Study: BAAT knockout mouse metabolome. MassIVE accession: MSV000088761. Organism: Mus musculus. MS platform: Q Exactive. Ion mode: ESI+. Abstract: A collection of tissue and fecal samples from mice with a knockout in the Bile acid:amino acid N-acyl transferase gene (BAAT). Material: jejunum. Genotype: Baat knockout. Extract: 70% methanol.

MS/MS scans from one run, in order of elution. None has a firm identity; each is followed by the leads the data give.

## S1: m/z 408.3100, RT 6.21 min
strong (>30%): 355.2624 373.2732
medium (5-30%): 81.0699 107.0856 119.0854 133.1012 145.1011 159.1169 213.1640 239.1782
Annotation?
Tentatively 7alpha-hydroxy-3-oxo-5beta-cholan-24-oate, CC(CCC(=O)O)C1CCC2C3C(O)CC4CC(=O)CCC4(C)C3CCC12C or a related isomer (C24H38O4, [M+NH4]+).
Peak formulas, by exact mass: 81.0699 = C6H9+ | 107.0856 = C8H11+ | 119.0854 = C9H11+ | 133.1012 = C10H13+ | 145.1011 = C11H13+ | 159.1169 = C12H15+ | 213.1640 = C16H21+ loss of C8H21NO4 | 355.2624 = C24H35O2+ loss of 2 H2O + NH3 | 373.2732 = C24H37O3+ loss of H2O + NH3
Chance of each structure for C24H38O4 [M+NH4]+: Apocholic acid, CC(CCC(=O)O)C1CCC2=C3CCC4CC(O)CCC4(C)C3CC(O)C21C (30%) | 7alpha-hydroxy-3-oxo-5beta-cholan-24-oate, CC(CCC(=O)O)C1CCC2C3C(O)CC4CC(=O)CCC4(C)C3CCC12C (12%) | not listed (58%)

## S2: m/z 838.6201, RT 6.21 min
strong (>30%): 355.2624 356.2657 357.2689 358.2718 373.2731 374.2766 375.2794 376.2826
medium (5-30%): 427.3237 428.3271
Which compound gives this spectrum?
No confident match or formula.

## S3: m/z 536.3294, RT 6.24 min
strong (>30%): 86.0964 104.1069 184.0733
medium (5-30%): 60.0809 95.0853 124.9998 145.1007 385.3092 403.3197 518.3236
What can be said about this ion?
By mass alone: 145.1007 C11H13+, 104.1069 C5H14NO+, 95.0853 C7H11+, 86.0964 C5H12N+, 60.0809 C3H10N+. Commonly read as 104.1069 (choline), though other structures fit.

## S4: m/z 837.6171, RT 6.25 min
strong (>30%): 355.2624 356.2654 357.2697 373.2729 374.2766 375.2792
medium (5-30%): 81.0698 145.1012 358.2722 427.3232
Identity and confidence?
By mass alone: 145.1012 C11H13+, 81.0698 C6H9+.

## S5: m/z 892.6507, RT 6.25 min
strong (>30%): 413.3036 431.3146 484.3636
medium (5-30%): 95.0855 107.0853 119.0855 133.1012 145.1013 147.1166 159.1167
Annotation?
By mass alone: 159.1167 C12H15+, 147.1166 C11H15+, 145.1013 C11H13+, 133.1012 C10H13+, 119.0855 C9H11+, 107.0853 C8H11+, 95.0855 C7H11+.

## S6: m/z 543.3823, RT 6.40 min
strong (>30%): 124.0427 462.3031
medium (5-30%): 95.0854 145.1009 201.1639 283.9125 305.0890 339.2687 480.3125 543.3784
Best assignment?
By mass alone: 145.1009 C11H13+, 95.0854 C7H11+.

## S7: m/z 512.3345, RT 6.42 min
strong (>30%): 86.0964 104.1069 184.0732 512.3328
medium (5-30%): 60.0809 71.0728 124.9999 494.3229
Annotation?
A weak lead: LPC 16:0;O, C24H50NO8P, [M+H]+.
Peak formulas, by exact mass: 60.0809 = C3H10N+ | 86.0964 = C5H12N+ | 104.1069 = C5H14NO+ | 124.9999 = C2H6O4P+ | 184.0732 = C5H15NO4P+ | 494.3229 = C24H49NO7P+ loss of H2O | 512.3328 = C24H51NO8P+ precursor

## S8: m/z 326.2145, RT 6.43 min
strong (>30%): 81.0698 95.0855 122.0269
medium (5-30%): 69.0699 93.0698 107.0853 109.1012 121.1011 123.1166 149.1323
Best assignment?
[M+H]+ of C18H31NO2S, probably S-farnesylcysteine, CC(C)=CCCC(C)=CCCC(C)=CCSCC(N)C(=O)O. Class: Prenol lipids.
Peak formulas, by exact mass: 69.0699 = C5H9+ (*CC=C(C)C) | 81.0698 = C6H9+ | 93.0698 = C7H9+ | 95.0855 = C7H11+ | 107.0853 = C8H11+ | 109.1012 = C8H13+ | 121.1011 = C9H13+ | 122.0269 = C3H8NO2S+ | 123.1166 = C9H15+ (*C=C(C)CCC=C(C)C) | 149.1323 = C11H17+ loss of C7H15NO2S
Chance of each structure for C18H31NO2S [M+H]+: S-farnesylcysteine, CC(C)=CCCC(C)=CCCC(C)=CCSCC(N)C(=O)O (70%) | CC(C)=CCCC(C)=CCCC(C)=CCNC(CS)C(=O)O (8%) | not listed (22%)

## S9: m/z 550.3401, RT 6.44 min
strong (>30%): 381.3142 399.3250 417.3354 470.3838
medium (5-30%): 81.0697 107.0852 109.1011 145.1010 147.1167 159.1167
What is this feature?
Composition C27H52NO8S+; not identified further.
Peak formulas, by exact mass: 81.0697 = C6H9+ | 107.0852 = C8H11+ | 109.1011 = C8H13+ | 145.1010 = C11H13+ | 147.1167 = C11H15+ | 159.1167 = C12H15+ | 470.3838 = C27H52NO5+ loss of SO3

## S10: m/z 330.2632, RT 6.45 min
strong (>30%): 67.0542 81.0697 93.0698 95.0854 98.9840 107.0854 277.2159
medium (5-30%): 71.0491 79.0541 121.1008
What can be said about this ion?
Ion C18H36NO4+, likely [M+NH4]+ of C18H32O4; structure open.
Peak formulas, by exact mass: 67.0542 = C5H7+ | 71.0491 = C4H7O+ | 79.0541 = C6H7+ | 81.0697 = C6H9+ | 93.0698 = C7H9+ | 95.0854 = C7H11+ | 107.0854 = C8H11+ | 121.1008 = C9H13+ | 277.2159 = C18H29O2+ loss of 2 H2O + NH3

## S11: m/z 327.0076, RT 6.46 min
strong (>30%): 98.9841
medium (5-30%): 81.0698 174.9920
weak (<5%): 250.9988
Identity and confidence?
Ion formula probably C9H19Cl3O4P+.
Peak formulas, by exact mass: 81.0698 = C6H9+ | 250.9988 = C6H14Cl2O4P+ loss of C3H5Cl
Chance of each structure for C9H18Cl3O4P [M+H]+: Tris(2-chloropropyl) phosphate, CC(Cl)COP(=O)(OCC(C)Cl)OCC(C)Cl (37%) | Tris(1-chloro-2-propyl)phosphate, CC(CCl)OP(=O)(OC(C)CCl)OC(C)CCl (17%) | bis(1-chloropropan-2-yl) 2-chloropropyl phosphate, CC(Cl)COP(=O)(OC(C)CCl)OC(C)CCl (6%) | 1-chloropropan-2-yl bis(2-chloropropyl) phosphate, CC(Cl)COP(=O)(OCC(C)Cl)OC(C)CCl (4%) | Tris(3-chloropropyl) phosphate, O=P(OCCCCl)(OCCCCl)OCCCCl (4%) | not listed (32%)

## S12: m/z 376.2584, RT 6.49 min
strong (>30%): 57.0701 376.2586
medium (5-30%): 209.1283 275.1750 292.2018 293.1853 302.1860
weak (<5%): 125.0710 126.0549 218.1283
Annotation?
[M+H]+ of C21H33N3O3, probably CC(C)(C)C(=O)Nc1cc(NC(=O)C(C)(C)C)cc(NC(=O)C(C)(C)C)c1.
Peak formulas, by exact mass: 57.0701 = C4H9+ (*C(C)(C)C) | 125.0710 = C6H9N2O+ | 126.0549 = C6H8NO2+ | 209.1283 = C11H17N2O2+ loss of C10H17NO | 218.1283 = C12H16N3O+ loss of C9H18O2 | 275.1750 = C16H23N2O2+ (*c1cc(NC(=O)C(C)(C)C)cc(NC(=O)C(C)(C)C)c1) | 292.2018 = C16H26N3O2+ (*Nc1cc(NC(=O)C(C)(C)C)cc(NC(=O)C(C)(C)C)c1) | 293.1853 = C16H25N2O3+ loss of C5H9N | 302.1860 = C17H24N3O2+ loss of C4H10O | 376.2586 = C21H34N3O3+ precursor
Chance of each structure for C21H33N3O3 [M+H]+: CC(C)(C)C(=O)Nc1cc(NC(=O)C(C)(C)C)cc(NC(=O)C(C)(C)C)c1 (75%) | not listed (25%)

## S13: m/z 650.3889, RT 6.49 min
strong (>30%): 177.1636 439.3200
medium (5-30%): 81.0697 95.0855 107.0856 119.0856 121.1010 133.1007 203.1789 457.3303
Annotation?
Ion C35H56NO10+, likely [M+NH4]+ of C35H52O10; structure open.
Peak formulas, by exact mass: 81.0697 = C6H9+ | 95.0855 = C7H11+ | 107.0856 = C8H11+ | 119.0856 = C9H11+ | 121.1010 = C9H13+ | 133.1007 = C10H13+ | 177.1636 = C13H21+ | 203.1789 = C15H23+ | 439.3200 = C29H43O3+ | 457.3303 = C29H45O4+ loss of C6H11NO6

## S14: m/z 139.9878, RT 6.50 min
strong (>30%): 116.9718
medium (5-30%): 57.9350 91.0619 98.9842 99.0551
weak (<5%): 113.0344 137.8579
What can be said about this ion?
Likely inorganic or metal-containing ion. A better scan would help confirm this.

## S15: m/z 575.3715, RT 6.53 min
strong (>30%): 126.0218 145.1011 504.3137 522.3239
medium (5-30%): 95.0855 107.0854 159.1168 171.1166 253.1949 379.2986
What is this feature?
Tentatively CC(CCCC(C)C1CCC2C3C(O)CC4CC(O)CCC4(C)C3CC(O)C12C)C(=O)NCCS(=O)(=O)O or a related isomer (C29H51NO7S, [M+NH4]+).
Peak formulas, by exact mass: 95.0855 = C7H11+ | 107.0854 = C8H11+ | 126.0218 = C2H8NO3S+ | 145.1011 = C11H13+ | 159.1168 = C12H15+ | 171.1166 = C13H15+ | 253.1949 = C19H25+ | 504.3137 = C29H46NO4S+ loss of H9NO3 | 522.3239 = C29H48NO5S+ loss of 2 H2O + NH3
Chance of each structure for C29H51NO7S [M+NH4]+: CC(CCCC(C)C1CCC2C3C(O)CC4CC(O)CCC4(C)C3CC(O)C12C)C(=O)NCCS(=O)(=O)O (27%) | CC(CCCC(C)C1CCC2C3C(O)CC4CC(O)CC(O)C4(C)C3CCC12C)C(=O)NCCS(=O)(=O)O (3%) | not listed (70%)

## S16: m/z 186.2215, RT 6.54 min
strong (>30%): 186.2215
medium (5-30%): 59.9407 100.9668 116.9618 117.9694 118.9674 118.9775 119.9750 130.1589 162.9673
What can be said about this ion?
Composition C12H28N+; not identified further.

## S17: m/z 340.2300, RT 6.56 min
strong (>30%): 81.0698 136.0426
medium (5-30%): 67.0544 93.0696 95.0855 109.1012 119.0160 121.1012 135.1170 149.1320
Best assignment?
[M+H]+ of C19H33NO2S, probably S-[(2E,6E)-farnesyl]-cysteine methyl ester, COC(=O)C(N)CSCC=C(C)CCC=C(C)CCC=C(C)C. Class: Prenol lipids.
Peak formulas, by exact mass: 67.0544 = C5H7+ | 81.0698 = C6H9+ | 93.0696 = C7H9+ | 95.0855 = C7H11+ | 109.1012 = C8H13+ | 119.0160 = C4H7O2S+ | 121.1012 = C9H13+ | 135.1170 = C10H15+ | 136.0426 = C4H10NO2S+ (*SCC(N)C(=O)OC) | 149.1320 = C11H17+ loss of C8H17NO2S
Chance of each structure for C19H33NO2S [M+H]+: S-[(2E,6E)-farnesyl]-cysteine methyl ester, COC(=O)C(N)CSCC=C(C)CCC=C(C)CCC=C(C)C (77%) | not listed (23%)

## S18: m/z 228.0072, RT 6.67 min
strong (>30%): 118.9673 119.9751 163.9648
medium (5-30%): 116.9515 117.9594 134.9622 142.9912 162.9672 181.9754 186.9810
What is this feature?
Likely inorganic or metal-containing ion.

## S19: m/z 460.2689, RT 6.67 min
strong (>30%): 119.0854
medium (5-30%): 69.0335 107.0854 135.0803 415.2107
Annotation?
Ion formula probably C26H38NO6+. A better scan would help confirm this.
Peak formulas, by exact mass: 69.0335 = C4H5O+ | 107.0854 = C8H11+ | 119.0854 = C9H11+ | 135.0803 = C9H11O+ | 415.2107 = C24H31O6+ loss of C2H7N

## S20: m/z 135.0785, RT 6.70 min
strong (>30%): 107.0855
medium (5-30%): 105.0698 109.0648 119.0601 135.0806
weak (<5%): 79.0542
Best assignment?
Ion C9H11O+, likely [M+H]+ of C9H10O; structure open.
Peak formulas, by exact mass: 79.0542 = C6H7+ loss of C3H4O | 105.0698 = C8H9+ loss of CH2O | 107.0855 = C8H11+ loss of CO | 109.0648 = C7H9O+ loss of C2H2 | 135.0806 = C9H11O+ precursor
Chance of each structure for C9H10O [M+H]+: Cinnamic alcohol, OCC=Cc1ccccc1 (28%) | 2,4-Dimethylbenzaldehyde, Cc1ccc(C=O)c(C)c1 (11%) | 2-but-1-en-3-yn-2-ylpent-2-enal, C#CC(=C)C(C=O)=CCC (3%) | not listed (58%)

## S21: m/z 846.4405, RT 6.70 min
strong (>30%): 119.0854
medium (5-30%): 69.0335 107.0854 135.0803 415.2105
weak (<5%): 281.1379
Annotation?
Ion formula probably C48H64NO12+. This ion alone may not settle the call.
Peak formulas, by exact mass: 69.0335 = C4H5O+ | 107.0854 = C8H11+ | 119.0854 = C9H11+ | 135.0803 = C9H11O+ | 281.1379 = C15H21O5+ | 415.2105 = C24H31O6+

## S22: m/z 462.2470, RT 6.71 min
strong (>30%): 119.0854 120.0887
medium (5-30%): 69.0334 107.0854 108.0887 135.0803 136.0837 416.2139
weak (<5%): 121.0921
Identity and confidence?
By mass alone: 135.0803 C9H11O+, 119.0854 C9H11+, 107.0854 C8H11+, 69.0334 C4H5O+.

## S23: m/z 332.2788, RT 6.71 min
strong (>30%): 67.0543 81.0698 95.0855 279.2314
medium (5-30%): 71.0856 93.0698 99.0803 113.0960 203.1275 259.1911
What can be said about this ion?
Ion C18H38NO4+, likely [M+NH4]+ of C18H34O4; structure open.
Peak formulas, by exact mass: 67.0543 = C5H7+ | 71.0856 = C5H11+ | 81.0698 = C6H9+ | 93.0698 = C7H9+ | 95.0855 = C7H11+ | 99.0803 = C6H11O+ | 113.0960 = C7H13O+ | 203.1275 = C10H19O4+ loss of C8H19N | 259.1911 = C14H27O4+ loss of C4H11N | 279.2314 = C18H31O2+ loss of 2 H2O + NH3

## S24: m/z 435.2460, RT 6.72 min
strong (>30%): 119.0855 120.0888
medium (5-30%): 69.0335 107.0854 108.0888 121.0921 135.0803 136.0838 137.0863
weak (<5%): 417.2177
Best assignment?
By mass alone: 135.0803 C9H11O+, 119.0855 C9H11+, 107.0854 C8H11+, 69.0335 C4H5O+.

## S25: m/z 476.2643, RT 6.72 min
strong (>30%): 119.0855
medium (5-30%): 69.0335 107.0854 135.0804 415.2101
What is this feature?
Ion formula probably C26H38NO7+.
Peak formulas, by exact mass: 69.0335 = C4H5O+ | 107.0854 = C8H11+ | 119.0855 = C9H11+ | 135.0804 = C9H11O+ | 415.2101 = C24H31O6+ loss of C2H7NO

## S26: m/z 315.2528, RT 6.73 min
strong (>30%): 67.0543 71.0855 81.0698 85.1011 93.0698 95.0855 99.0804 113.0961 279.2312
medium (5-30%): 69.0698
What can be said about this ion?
Ion C18H35O4+, likely [M+H]+ of C18H34O4; structure open.
Peak formulas, by exact mass: 67.0543 = C5H7+ | 69.0698 = C5H9+ | 71.0855 = C5H11+ | 81.0698 = C6H9+ | 85.1011 = C6H13+ | 93.0698 = C7H9+ | 95.0855 = C7H11+ | 99.0804 = C6H11O+ | 113.0961 = C7H13O+ | 279.2312 = C18H31O2+ loss of 2 H2O

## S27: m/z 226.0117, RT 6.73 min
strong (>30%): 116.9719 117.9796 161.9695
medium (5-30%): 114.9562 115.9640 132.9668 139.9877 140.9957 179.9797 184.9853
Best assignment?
Likely inorganic or metal-containing ion.

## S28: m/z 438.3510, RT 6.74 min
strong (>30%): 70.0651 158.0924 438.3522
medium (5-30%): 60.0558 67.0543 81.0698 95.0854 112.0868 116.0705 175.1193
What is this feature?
By mass alone: 158.0924 C6H12N3O2+, 116.0705 C5H10NO2+, 112.0868 C5H10N3+, 95.0854 C7H11+, 81.0698 C6H9+, 70.0651 C4H8N+, 67.0543 C5H7+. Commonly read as 70.0651 (proline immonium), though other structures fit.

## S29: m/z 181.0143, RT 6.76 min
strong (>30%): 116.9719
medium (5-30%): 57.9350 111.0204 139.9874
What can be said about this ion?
Likely inorganic or metal-containing ion.

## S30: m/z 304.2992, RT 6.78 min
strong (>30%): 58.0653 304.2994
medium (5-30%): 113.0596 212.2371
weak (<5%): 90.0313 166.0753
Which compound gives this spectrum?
Tentatively Benzododecinium, CCCCCCCCCCCC[N+](C)(C)Cc1ccccc1 or a related isomer (C21H38N, [M]+).
Peak formulas, by exact mass: 58.0653 = C3H8N+ | 212.2371 = C14H30N+ loss of C7H8 | 304.2994 = C21H38N+ precursor
Chance of each structure for C21H38N [M]+: Benzododecinium, CCCCCCCCCCCC[N+](C)(C)Cc1ccccc1 (63%) | benzyl-ethyl-dihexylazanium, CCCCCC[N+](CC)(CCCCCC)Cc1ccccc1 (3%) | not listed (34%)
